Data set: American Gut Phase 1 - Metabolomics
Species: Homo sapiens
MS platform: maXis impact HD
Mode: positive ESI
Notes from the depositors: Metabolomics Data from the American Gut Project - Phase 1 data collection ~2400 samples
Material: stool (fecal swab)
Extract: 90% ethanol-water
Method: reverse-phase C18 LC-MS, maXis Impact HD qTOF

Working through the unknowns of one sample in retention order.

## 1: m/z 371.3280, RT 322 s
[143.108, 24]
[203.173, 27]
[208.132, 24]
[211.212, 28]
[229.888, 24]
[244.917, 32]
[257.082, 29]
[268.264, 999] C17H34NO+
[269.200, 41]
[269.264, 112]
[270.272, 29]
[285.954, 25]
[298.071, 41]
[308.989, 30]
[310.018, 30]
[331.100, 46]
[339.000, 25]
[351.266, 39]
Result: The ion is C21H43N2O3+. A better scan would help confirm this. Estimated probability 0.90.

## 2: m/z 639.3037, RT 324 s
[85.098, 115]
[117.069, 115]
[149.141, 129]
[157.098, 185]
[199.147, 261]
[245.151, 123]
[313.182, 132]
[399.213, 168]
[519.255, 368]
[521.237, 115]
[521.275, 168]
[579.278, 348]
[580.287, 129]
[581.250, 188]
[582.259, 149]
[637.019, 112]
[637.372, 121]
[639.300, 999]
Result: No annotation.

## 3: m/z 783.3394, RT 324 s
[130.082, 117]
[189.161, 110]
[221.157, 185]
[243.212, 108]
[321.254, 117]
[357.278, 999] C24H37O2+
[358.276, 288]
[375.289, 357] C24H39O3+
[445.129, 101] C17H26NaO12+
[543.247, 103]
[603.289, 170]
[663.301, 129]
[680.342, 101] C35H52O13+•
[723.322, 208]
[741.421, 117]
[743.421, 189]
[761.423, 146]
[767.587, 113]
Result: Best ion formula, uncertain: C36H56NaO17+. A better scan would help confirm this. Estimated probability 0.86.

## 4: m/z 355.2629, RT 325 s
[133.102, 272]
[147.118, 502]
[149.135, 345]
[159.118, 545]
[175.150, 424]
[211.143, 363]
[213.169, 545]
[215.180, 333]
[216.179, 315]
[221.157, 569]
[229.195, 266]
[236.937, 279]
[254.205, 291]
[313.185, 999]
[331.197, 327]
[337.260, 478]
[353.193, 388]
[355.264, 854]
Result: Best ion formula, uncertain: C24H35O2+. A better scan would help confirm this. Some main peaks are unassigned, so the spectrum may be mixed.

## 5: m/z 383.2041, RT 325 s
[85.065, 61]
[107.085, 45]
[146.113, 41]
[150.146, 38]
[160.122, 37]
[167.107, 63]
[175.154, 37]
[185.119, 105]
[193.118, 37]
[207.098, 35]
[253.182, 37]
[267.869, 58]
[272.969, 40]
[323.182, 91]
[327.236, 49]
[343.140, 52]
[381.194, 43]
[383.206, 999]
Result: Best ion formula, uncertain: C18H32NaO7+. A better scan would help confirm this.

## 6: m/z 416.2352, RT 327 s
[77.035, 29]
[91.052, 44]
[97.065, 37]
[119.086, 210] C9H11+
[133.101, 102] C10H13+
[146.106, 38]
[149.137, 29]
[169.096, 35]
[175.147, 999] C13H19+
[176.150, 126]
[238.195, 58]
[281.171, 28]
[297.106, 29]
[313.203, 34]
[355.208, 38]
[395.223, 47]
[397.227, 33]
[416.236, 499] precursor
Result: C23H34N3O2S+; most likely C23H33N3O2S as [M+H]+. No structure assigned. Estimated probability 0.73.
Structure candidates for C23H33N3O2S [M+H]+, most likely first: Cc1cc(C(C)(C)C)cc(C)c1CN1CCN(c2ccc(S(N)(=O)=O)cc2)CC1, p=53%; other, p=47%

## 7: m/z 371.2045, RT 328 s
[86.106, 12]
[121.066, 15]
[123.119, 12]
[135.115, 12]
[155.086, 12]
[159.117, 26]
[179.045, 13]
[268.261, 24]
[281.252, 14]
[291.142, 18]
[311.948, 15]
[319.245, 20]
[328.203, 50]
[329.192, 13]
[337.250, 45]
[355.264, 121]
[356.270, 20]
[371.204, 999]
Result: Mass differences fit C2H2O to 329.192. Small ions: 159.117 C12H15+, 155.086 C12H11+.

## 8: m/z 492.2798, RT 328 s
[119.086, 115] C9H11+
[133.101, 91] C10H13+
[147.119, 57]
[171.139, 77]
[175.148, 999] C13H19+
[176.151, 136]
[235.167, 69]
[355.217, 53]
[367.097, 67]
[385.122, 61]
[403.127, 67]
[415.230, 289] C21H35O8+ (loss of C2H7NO2)
[416.231, 54]
[421.136, 84]
[426.142, 185]
[427.143, 117]
[444.148, 140]
[453.148, 72]
Result: C23H42NO10+; most likely C23H38O10 as [M+NH4]+. No structure assigned. A better scan would help confirm this. Estimated probability 0.87.

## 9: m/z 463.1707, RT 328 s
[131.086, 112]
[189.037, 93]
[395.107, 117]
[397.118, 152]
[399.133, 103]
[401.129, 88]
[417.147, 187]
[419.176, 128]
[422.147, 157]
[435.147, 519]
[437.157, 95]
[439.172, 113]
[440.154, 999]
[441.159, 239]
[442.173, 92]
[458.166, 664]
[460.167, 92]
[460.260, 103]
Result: Mass differences fit C5H8 to 395.107. Small ions: 131.086 C10H11+.

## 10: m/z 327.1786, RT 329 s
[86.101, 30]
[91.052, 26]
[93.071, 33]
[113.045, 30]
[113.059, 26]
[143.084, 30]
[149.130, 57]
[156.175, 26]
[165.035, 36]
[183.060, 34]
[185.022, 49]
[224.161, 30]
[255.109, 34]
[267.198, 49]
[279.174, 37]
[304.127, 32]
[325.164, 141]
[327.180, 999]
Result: Mass differences fit CH4S to 279.174. Small ions: 156.175 C10H22N+.

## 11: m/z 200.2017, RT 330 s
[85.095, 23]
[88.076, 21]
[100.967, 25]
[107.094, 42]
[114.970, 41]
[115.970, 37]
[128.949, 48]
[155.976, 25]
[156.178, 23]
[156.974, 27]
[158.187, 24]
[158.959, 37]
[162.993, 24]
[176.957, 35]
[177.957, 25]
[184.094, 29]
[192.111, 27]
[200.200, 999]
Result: Best ion formula, uncertain: C12H26NO+. A better scan would help confirm this.

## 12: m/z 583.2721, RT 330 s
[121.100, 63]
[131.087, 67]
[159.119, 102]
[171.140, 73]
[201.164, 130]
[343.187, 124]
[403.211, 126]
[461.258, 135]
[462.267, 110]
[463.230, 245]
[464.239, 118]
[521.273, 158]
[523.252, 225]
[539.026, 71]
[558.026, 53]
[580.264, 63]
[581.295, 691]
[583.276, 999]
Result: Best ion formula, uncertain: C27H44NaO12+.

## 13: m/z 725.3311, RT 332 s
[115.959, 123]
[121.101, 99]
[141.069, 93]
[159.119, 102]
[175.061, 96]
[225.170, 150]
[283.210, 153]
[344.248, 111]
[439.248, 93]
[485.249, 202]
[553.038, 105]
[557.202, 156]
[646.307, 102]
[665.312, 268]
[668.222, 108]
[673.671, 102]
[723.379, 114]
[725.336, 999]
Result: Best ion formula, uncertain: C34H54NaO15+. A better scan would help confirm this.

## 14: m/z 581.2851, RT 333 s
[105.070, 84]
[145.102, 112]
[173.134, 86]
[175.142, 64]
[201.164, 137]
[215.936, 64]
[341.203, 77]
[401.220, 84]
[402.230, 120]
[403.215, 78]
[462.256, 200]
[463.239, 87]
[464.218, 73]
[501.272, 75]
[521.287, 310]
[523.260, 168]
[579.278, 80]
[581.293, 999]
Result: Mass differences fit C6H12O6 to 401.220. Small ions: 145.102 C11H13+, 105.070 C8H9+.

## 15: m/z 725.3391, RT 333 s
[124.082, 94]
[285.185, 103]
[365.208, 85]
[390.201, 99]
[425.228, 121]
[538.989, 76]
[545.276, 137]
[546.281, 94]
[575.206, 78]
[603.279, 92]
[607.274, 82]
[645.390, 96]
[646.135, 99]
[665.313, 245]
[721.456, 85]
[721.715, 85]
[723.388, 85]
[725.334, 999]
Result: Best ion formula, uncertain: C34H54NaO15+. A better scan would help confirm this.

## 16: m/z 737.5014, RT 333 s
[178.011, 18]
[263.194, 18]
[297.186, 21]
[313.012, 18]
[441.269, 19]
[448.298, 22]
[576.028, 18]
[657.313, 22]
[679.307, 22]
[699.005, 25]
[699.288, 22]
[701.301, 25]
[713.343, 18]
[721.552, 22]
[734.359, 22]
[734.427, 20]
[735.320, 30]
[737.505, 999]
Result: The ion is C36H74NaO13+. This ion alone may not settle the call.

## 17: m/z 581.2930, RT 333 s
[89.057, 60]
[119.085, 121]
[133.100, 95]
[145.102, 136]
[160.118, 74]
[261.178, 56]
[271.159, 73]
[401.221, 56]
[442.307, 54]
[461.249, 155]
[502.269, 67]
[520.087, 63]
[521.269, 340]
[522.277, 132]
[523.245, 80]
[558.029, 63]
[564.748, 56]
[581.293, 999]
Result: Best ion formula, uncertain: C28H46NaO11+. A better scan would help confirm this.

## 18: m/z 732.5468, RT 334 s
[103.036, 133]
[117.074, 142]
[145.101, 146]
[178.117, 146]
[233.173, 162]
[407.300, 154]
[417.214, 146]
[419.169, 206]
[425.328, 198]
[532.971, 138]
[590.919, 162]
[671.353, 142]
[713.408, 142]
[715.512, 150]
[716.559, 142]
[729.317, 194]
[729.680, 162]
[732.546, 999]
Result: Best ion formula, uncertain: C36H78NO13+. A better scan would help confirm this. Some main peaks are unassigned, so the spectrum may be mixed.

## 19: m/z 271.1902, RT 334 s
[79.054, 76] C6H7+
[81.071, 480] C6H9+
[95.065, 73]
[95.086, 999] C7H11+
[96.087, 128]
[107.087, 107]
[109.099, 311]
[128.117, 73]
[151.112, 55] C10H15O+
[151.149, 401]
[152.150, 239]
[153.128, 55] C10H17O+
[183.177, 62]
[191.107, 97] C12H15O2+ (loss of C3H12O2)
[201.015, 138]
[211.164, 55]
[271.188, 142] precursor
Result: C15H27O4+; most likely C15H26O4 as [M+H]+. No structure assigned. A better scan would help confirm this. Estimated probability 0.88.

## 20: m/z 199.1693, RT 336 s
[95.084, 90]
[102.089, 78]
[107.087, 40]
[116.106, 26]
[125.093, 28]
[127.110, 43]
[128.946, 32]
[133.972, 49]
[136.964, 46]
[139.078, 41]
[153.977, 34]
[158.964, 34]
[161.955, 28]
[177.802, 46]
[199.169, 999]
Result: C12H23O2+; most likely C12H22O2 as [M+H]+. No structure assigned.

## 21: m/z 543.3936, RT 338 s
[89.060, 36]
[133.084, 48]
[199.169, 999] C12H23O2+
[200.173, 136]
[525.365, 188]
[526.363, 61]
[543.393, 100] precursor
Result: Best ion formula, uncertain: C36H51N2O2+. This ion alone may not settle the call. Estimated probability 0.59.

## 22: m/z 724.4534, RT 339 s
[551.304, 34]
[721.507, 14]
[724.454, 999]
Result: Best ion formula, uncertain: C34H68NaO14+. What was isolated is the M+1 isotope of that ion. Estimated probability 0.59.

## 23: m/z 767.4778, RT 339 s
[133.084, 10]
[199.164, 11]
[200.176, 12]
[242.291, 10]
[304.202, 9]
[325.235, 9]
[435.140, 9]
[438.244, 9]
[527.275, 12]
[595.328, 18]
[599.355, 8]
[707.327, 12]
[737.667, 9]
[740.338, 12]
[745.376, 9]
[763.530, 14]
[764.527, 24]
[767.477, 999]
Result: Best ion formula, uncertain: C36H72NaO15+. A better scan would help confirm this.

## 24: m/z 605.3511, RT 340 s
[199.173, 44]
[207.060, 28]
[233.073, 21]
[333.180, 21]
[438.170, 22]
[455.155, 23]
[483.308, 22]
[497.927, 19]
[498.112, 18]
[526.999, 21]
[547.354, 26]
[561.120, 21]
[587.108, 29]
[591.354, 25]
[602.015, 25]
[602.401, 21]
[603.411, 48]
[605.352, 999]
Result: Best ion formula, uncertain: C28H54NaO12+. A better scan would help confirm this.

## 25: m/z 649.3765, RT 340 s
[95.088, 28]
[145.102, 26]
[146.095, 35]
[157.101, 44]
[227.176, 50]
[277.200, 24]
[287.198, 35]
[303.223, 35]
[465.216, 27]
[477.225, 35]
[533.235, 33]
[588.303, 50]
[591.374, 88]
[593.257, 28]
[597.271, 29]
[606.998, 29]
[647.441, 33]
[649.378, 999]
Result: Best ion formula, uncertain: C30H58NaO13+. A better scan would help confirm this.
